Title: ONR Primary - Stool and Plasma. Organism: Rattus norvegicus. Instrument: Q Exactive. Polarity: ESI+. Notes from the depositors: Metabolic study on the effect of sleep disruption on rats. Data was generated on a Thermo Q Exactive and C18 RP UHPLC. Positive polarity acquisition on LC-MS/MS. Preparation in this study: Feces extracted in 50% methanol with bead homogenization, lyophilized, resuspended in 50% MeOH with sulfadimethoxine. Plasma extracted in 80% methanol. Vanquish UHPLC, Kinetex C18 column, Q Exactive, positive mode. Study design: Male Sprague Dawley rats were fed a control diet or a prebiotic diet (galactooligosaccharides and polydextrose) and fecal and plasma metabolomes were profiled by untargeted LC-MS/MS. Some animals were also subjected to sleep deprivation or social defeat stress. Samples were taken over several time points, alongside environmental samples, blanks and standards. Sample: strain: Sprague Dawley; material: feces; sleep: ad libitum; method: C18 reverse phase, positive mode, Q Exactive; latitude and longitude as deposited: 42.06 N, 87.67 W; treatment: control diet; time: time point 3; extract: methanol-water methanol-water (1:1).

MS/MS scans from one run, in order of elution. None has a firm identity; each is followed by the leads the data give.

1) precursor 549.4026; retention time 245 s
s, above 50% of base peak: 175.1193 [C6H15N4O2+]	158.0925 [C6H12N3O2+]	363.2478
m, 10-50%: 107.0857 [C8H11+]	70.0657 [C4H8N+]	379.2441	495.5542	149.0968 [C10H13O+]	133.0866	60.0564
Call: Tentatively Arg-UDCA, CC(CCC(=O)NC(CCCNC(=N)N)C(=O)O)C1CCC2C3C(O)CC4CC(O)CCC4(C)C3CCC12C or a related isomer (C30H52N4O5, [M+H]+). Class: Steroids and steroid derivatives. A better scan would help confirm this.
Possible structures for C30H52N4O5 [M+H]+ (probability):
Arg-UDCA, CC(CCC(=O)NC(CCCNC(=N)N)C(=O)O)C1CCC2C3C(O)CC4CC(O)CCC4(C)C3CCC12C: 0.13
Arg-DCA, CC(CCC(=O)NC(CCCNC(=N)N)C(=O)O)C1CCC2C3CCC4CC(O)CCC4(C)C3CC(O)C12C: 0.05
not listed: 0.82

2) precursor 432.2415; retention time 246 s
s, above 50% of base peak: 240.1050 [C12H18NO2S+ loss of C9H20O4]	413.3056	69.0706 [C5H9+]	304.1216 [C13H22NO5S+ loss of C8H16O]	414.2307 [C21H36NO5S+ loss of H2O]
m, 10-50%: 109.1015 [C8H13+]	258.1153 [C12H20NO3S+ loss of C9H18O3]	95.0859 [C7H11+]	107.0856 [C8H11+]	414.3088	147.1168 [C11H15+]	81.0705 [C6H9+]	145.1011 [C11H13+]	159.1169 [C12H15+]	286.1101	133.1013 [C10H13+]	293.2114 [C18H29O3+ loss of C3H9NO3S]	121.1012 [C9H13+]	199.1481 [C15H19+]	395.2924	319.2258	93.0704 [C7H9+]	161.1324 [C12H17+]	119.0858 [C9H11+]	105.0703 [C8H9+]	113.0965 [C7H13O+]	101.0601 [C5H9O2+]	67.0550 [C5H7+]	157.1011 [C12H13+]	213.1637 [C16H21+]	222.0941 [C12H16NOS+]	135.1170 [C10H15+]	185.1322 [C14H17+]	55.0551 [C4H7+]	173.1327 [C13H17+]	171.1171 [C13H15+]
Call: Ion formula probably C21H38NO6S+.

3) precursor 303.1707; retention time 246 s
s, above 50% of base peak: 180.1019 [C10H14NO2+ loss of C7H9NO]
m, 10-50%: 124.0756 [C7H10NO+ loss of C10H13NO2]
w, below 10%: 95.0862 [C7H11+]	145.1011 [C11H13+ loss of C6H10N2O3]	109.1015 [C8H13+ loss of C9H10N2O3]	81.0704 [C6H9+]	285.1855	285.1229	138.0910 [C8H12NO+ loss of C9H11NO2]	107.0862	243.1506	96.0816	159.1159	275.3050	80.0108
Call: Ion formula probably C17H23N2O3+.

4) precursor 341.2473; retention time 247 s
s, above 50% of base peak: 341.2473 [C23H33O2+ precursor]
m, 10-50%: 159.1167 [C12H15+ loss of C11H18O2]	161.1322 [C12H17+ loss of C11H16O2]	281.2258	323.2368 [C23H31O+ loss of H2O]	147.1167 [C11H15+ loss of C12H18O2]	145.1011 [C11H13+ loss of C12H20O2]	173.1324 [C13H17+ loss of C10H16O2]	199.1479 [C15H19+ loss of C8H14O2]	81.0704 [C6H9+]	133.1010 [C10H13+]	107.0858 [C8H11+]	121.1013 [C9H13+]	105.0701 [C8H9+]
w, below 10%: 95.0859 [C7H11+]	119.0857 [C9H11+]	213.1634 [C16H21+ loss of C7H12O2]	93.0702 [C7H9+]	131.0857 [C10H11+]	185.1321 [C14H17+ loss of C9H16O2]	171.1166 [C13H15+ loss of C10H18O2]	305.2274 [C23H29+ loss of 2 H2O]	135.1169 [C10H15+]	109.1013 [C8H13+]	175.1475 [C13H19+ loss of C10H14O2]	279.2106 [C21H27+ loss of C2H6O2]	193.1223 [C12H17O2+ loss of C11H16]	167.1068 [C10H15O2+ loss of C13H18]	179.1063 [C11H15O2+ loss of C12H18]	187.1481 [C14H19+ loss of C9H14O2]	254.2032 [C19H26+•]	157.1013 [C12H13+ loss of C11H20O2]	259.1691 [C17H23O2+ loss of C6H10]	79.0548 [C6H7+]	143.0854 [C11H11+ loss of C12H22O2]	239.1787
Call: Likely formula C23H36O4 ([M+H-2H2O]+, ion C23H33O2+).
Possible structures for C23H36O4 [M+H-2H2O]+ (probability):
CC(CC(=O)O)C1CCC2C3C=CC4CC(O)CCC4(C)C3CC(O)C12C: 0.08
CC(CC(=O)O)C1C=CC2C3C(O)CC4CC(O)CCC4(C)C3CCC12C (in silico): 0.03
not listed: 0.89

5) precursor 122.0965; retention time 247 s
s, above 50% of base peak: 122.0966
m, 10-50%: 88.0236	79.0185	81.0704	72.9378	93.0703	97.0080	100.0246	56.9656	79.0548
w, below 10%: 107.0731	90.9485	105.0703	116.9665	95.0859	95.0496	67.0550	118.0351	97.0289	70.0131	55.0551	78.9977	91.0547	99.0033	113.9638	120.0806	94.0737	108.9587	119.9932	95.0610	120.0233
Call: Composition C8H12N+; not identified further.

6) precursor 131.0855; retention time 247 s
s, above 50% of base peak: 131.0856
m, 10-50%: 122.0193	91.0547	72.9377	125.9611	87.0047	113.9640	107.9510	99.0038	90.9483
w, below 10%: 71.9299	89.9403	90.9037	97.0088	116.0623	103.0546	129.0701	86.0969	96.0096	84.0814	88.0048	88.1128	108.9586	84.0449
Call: Mass differences fit C2H4 to 103.0546. Low-mass fragments fit 129.0701 C10H9+, 103.0546 C8H7+, 91.0547 C7H7+. Possible markers: 91.0547 (benzyl or tropylium). Formula: undetermined. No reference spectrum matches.

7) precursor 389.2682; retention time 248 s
s, above 50% of base peak: 353.2472 [C24H33O2+ loss of 2 H2O]	371.2574
m, 10-50%: 335.2370 [C24H31O+ loss of 3 H2O]	95.0859 [C7H11+]	389.2726 [C24H37O4+ precursor]	159.1170 [C12H15+]	157.1013 [C12H13+]	133.1012 [C10H13+]	211.1484 [C16H19+ loss of C8H18O4]	145.1008 [C11H13+]	119.0856 [C9H11+]	147.1171 [C11H15+]	247.1687 [C16H23O2+ loss of C8H14O2]	81.0704 [C6H9+]	105.0703 [C8H9+]	131.0854 [C10H11+]	371.1823	199.1480 [C15H19+ loss of C9H18O4]	109.1016 [C8H13+]	93.0704 [C7H9+]	175.1117 [C12H15O+]	121.1012 [C9H13+]	135.1170 [C10H15+]	101.0599 [C5H9O2+]	107.0857 [C8H11+]	213.1642 [C16H21+ loss of C8H16O4]	370.2457	257.1516	143.0854 [C11H11+]	99.0444 [C5H7O2+]	352.2367	229.1591 [C16H21O+ loss of C8H16O3]	197.1332 [C15H17+ loss of C9H20O4]	171.1167 [C13H15+]	215.1432 [C15H19O+ loss of C9H18O3]	253.1937
Call: Likely CC(CCC(=O)O)C1CCC2C3C(O)C(O)C4CC(O)CCC4(C)C3CC(O)C12C or a close isomer (C24H40O6, [M+H-2H2O]+).
Possible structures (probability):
3beta,7alpha,12alpha-Trihydroxychol-5-en-24-oic Acid, CC(CCC(=O)O)C1CCC2C3C(O)C=C4CC(O)CCC4(C)C3CC(O)C12C as [M+H-H2O]+: 0.11
CC(CCC(=O)O)C1CCC2C3C(O)C(O)C4CC(O)CCC4(C)C3CC(O)C12C as [M+H-2H2O]+: 0.05
CC(CCC(=O)O)C1CCC2C3C(=O)C(O)C4CC(O)CCC4(C)C3CCC12C as [M+H-H2O]+: 0.04
not listed: 0.80

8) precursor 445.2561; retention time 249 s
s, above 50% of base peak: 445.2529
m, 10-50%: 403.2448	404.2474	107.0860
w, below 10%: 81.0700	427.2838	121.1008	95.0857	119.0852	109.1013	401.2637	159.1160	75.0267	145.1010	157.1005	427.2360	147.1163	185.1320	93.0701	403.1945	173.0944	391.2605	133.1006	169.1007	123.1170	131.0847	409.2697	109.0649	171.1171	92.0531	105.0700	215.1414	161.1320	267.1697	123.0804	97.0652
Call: Low-mass fragments fit 171.1171 C13H15+, 145.1010 C11H13+, 123.1170 C9H15+, 123.0804 C8H11O+, 109.1013 C8H13+, 109.0649 C7H9O+, 107.0860 C8H11+, 105.0700 C8H9+, 97.0652 C6H9O+, 95.0857 C7H11+, 93.0701 C7H9+, 81.0700 C6H9+. Formula: undetermined. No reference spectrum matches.

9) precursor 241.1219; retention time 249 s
s, above 50% of base peak: 241.1220 [C16H17O2+ precursor]
m, 10-50%: 226.0990 [C15H14O2+•]	205.1173	213.1270 [C15H17O+ loss of CO]	145.1013 [C11H13+ loss of C5H4O2]	187.1058	195.1168 [C15H15+ loss of CH2O2]	185.1321 [C14H17+ loss of C2O2]	196.1116	159.1169 [C12H15+ loss of C4H2O2]	56.9655	95.0860 [C7H11+ loss of C9H6O2]	223.1111 [C16H15O+ loss of H2O]	198.1042 [C14H14O+•]	97.9915	131.0856 [C10H11+ loss of C6H6O2]	171.1164 [C13H15+ loss of C3H2O2]
w, below 10%: 133.1012 [C10H13+ loss of C6H4O2]	157.1012 [C12H13+ loss of C4H4O2]	93.0704 [C7H9+ loss of C9H8O2]	105.0701 [C8H9+ loss of C8H8O2]	180.0933 [C14H12+•]	121.1016 [C9H13+ loss of C7H4O2]	81.0705 [C6H9+ loss of C10H8O2]	210.1075	199.1487	55.0549 [C4H7+ loss of C12H10O2]	107.0864 [C8H11+ loss of C8H6O2]	178.1013	116.0022	119.0852 [C9H11+ loss of C7H6O2]	69.0706 [C5H9+ loss of C11H8O2]	135.1169	117.0703 [C9H9+ loss of C7H8O2]	213.1639	181.1026
Call: Ion formula probably C16H17O2+. A better scan would help confirm this.

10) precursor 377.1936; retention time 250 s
s, above 50% of base peak: 377.1919 [C19H30NaO6+ precursor]
w, below 10%: 81.0703 [C6H9+]	333.1011	319.1862	359.2190	95.0861 [C7H11+]	93.0702 [C7H9+]	133.1012 [C10H13+]	121.1013 [C9H13+]	135.1171 [C10H15+]	109.1011 [C8H13+]	249.1623	223.1472	359.2619	107.0862 [C8H11+]	145.1006 [C11H13+]	105.0702 [C8H9+]	159.1165 [C12H15+]	209.1308	69.0706 [C5H9+]
Call: Ion formula probably C19H30NaO6+. A better scan would help confirm this.

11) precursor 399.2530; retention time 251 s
s, above 50% of base peak: 399.2525 [C25H35O4+ precursor]
m, 10-50%: 381.2410	273.1483 [C17H21O3+ loss of C8H14O]	107.0858 [C8H11+]	363.2324 [C25H31O2+ loss of 2 H2O]	145.1011 [C11H13+]	159.1167 [C12H15+]	353.2474 [C24H33O2+ loss of CH2O2]	81.0705 [C6H9+]	109.1015 [C8H13+]	157.1008 [C12H13+]	171.1165 [C13H15+]	119.0856 [C9H11+]	95.0860 [C7H11+]	105.0702 [C8H9+]	147.1171 [C11H15+]	197.1321 [C15H17+]
w, below 10%: 173.0961 [C12H13O+]	121.1014 [C9H13+]	85.0652 [C5H9O+]	227.1434 [C16H19O+ loss of C9H16O3]	93.0703 [C7H9+]	169.1008 [C13H13+]	213.1642 [C16H21+ loss of C9H14O4]	101.0598 [C5H9O2+]	161.1320 [C12H17+]	133.1015 [C10H13+]	135.0805 [C9H11O+]	382.2448	125.0959 [C8H13O+]	135.1170 [C10H15+]	255.1379 [C17H19O2+ loss of C8H16O2]	211.1479 [C16H19+ loss of C9H16O4]	229.1589 [C16H21O+ loss of C9H14O3]	123.0805 [C8H11O+]	381.3170
Call: Composition C25H35O4+; not identified further. Class: Prenol lipids.

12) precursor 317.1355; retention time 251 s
s, above 50% of base peak: 317.1361 [C16H22NaO5+ precursor]	299.2369
m, 10-50%: 281.2256	165.0905 [C10H13O2+ loss of C6H9NaO3]	81.0703 [C6H9+]	135.1169 [C10H15+ loss of C6H7NaO5]	299.1260 [C16H20NaO4+ loss of H2O]	121.1017 [C9H13+ loss of C7H9NaO5]	95.0859 [C7H11+]	147.1169 [C11H15+ loss of C5H7NaO5]	145.1011 [C11H13+ loss of C5H9NaO5]	161.1326 [C12H17+ loss of C4H5NaO5]	105.0701 [C8H9+]	187.1481 [C14H19+ loss of C2H3NaO5]	159.1166 [C12H15+ loss of C4H7NaO5]	119.0856 [C9H11+ loss of C7H11NaO5]	173.1328 [C13H17+ loss of C3H5NaO5]	255.2111	107.0858 [C8H11+]	133.1010 [C10H13+ loss of C6H9NaO5]	299.1998	271.2051	93.0702 [C7H9+]	149.1322 [C11H17+ loss of C5H5NaO5]	171.1168 [C13H15+ loss of C3H7NaO5]	131.0854 [C10H11+ loss of C6H11NaO5]	109.1015 [C8H13+]	199.1477 [C15H19+ loss of CH3NaO5]	123.1169 [C9H15+ loss of C7H7NaO5]	243.1385 [C16H19O2+ loss of H3NaO3]	157.1004	175.1480 [C13H19+ loss of C3H3NaO5]	185.1320 [C14H17+ loss of C2H5NaO5]	67.0548 [C5H7+]
w, below 10%: 243.1734	149.0958 [C10H13O+ loss of C6H9NaO4]
Call: Likely formula C16H22O5 ([M+Na]+, ion C16H22NaO5+).

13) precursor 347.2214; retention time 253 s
s, above 50% of base peak: 283.2050	135.1168 [C10H15+]	121.1013 [C9H13+]
m, 10-50%: 149.1323 [C11H17+ loss of C10H14O4]	329.2102	301.2158 [C20H29O2+ loss of CH2O2]	161.1325 [C12H17+ loss of C9H14O4]	107.0858 [C8H11+]	81.0703 [C6H9+]	93.0702 [C7H9+]	311.1996	347.2231 [C21H31O4+ precursor]	163.1117 [C11H15O+ loss of C10H16O3]	201.1271 [C14H17O+ loss of C7H14O3]	133.1016 [C10H13+]	109.1012 [C8H13+]	107.0491 [C7H7O+]	175.1124 [C12H15O+ loss of C9H16O3]	121.0655 [C8H9O+]	147.1172 [C11H15+]	105.0706 [C8H9+]	79.0551 [C6H7+]	183.1175 [C14H15+ loss of C7H16O4]	265.1944	119.0861 [C9H11+]	145.1014 [C11H13+]	159.1175 [C12H15+ loss of C9H16O4]	157.1017 [C12H13+ loss of C9H18O4]	131.0862 [C10H11+]	95.0862 [C7H11+]	135.0810 [C9H11O+]	187.1123 [C13H15O+ loss of C8H16O3]	60.0453	91.0548 [C7H7+]
w, below 10%: 189.1275 [C13H17O+ loss of C8H14O3]	67.0551 [C5H7+]
Call: Likely formula C21H30O4 ([M+H]+, ion C21H31O4+).

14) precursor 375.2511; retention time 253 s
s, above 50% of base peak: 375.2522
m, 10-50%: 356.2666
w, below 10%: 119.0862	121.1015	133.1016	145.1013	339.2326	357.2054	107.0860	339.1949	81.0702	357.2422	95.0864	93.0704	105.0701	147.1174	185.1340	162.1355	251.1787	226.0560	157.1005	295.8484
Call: Mass differences fit H2O to 357.2422. Low-mass fragments fit 147.1174 C11H15+, 145.1013 C11H13+, 133.1016 C10H13+, 121.1015 C9H13+, 119.0862 C9H11+, 107.0860 C8H11+, 105.0701 C8H9+, 93.0704 C7H9+, 81.0702 C6H9+. Formula: undetermined. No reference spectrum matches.

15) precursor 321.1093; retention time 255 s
s, above 50% of base peak: 321.1095 [C18H18NaO4+ precursor]
w, below 10%: 213.1269 [C15H17O+ loss of C3HNaO3]	169.1020 [C13H13+ loss of C5H5NaO4]	95.0859 [C7H11+]	119.0858 [C9H11+]	149.0963 [C10H13O+ loss of C8H5NaO3]	89.9292	87.9900	200.0302	298.0869	83.0863 [C6H11+]
Call: Ion formula probably C18H18NaO4+. A better scan would help confirm this.
Possible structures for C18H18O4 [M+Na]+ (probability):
metochalcone, COc1ccc(C=CC(=O)c2ccc(OC)cc2OC)cc1: 0.21
3-(3,4-dimethoxyphenyl)-1-(4-methoxyphenyl)prop-2-en-1-one, COc1ccc(C(=O)C=Cc2ccc(OC)c(OC)c2)cc1: 0.03
not listed: 0.76

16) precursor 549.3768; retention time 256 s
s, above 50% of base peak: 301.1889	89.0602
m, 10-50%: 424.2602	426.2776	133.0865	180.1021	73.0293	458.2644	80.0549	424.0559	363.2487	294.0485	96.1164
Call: Low-mass fragments fit 133.0865 C6H13O3+, 89.0602 C4H9O2+. Possible markers: 133.0865 (polyethylene glycol unit), 89.0602 (polyethylene glycol unit). Formula: undetermined. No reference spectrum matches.
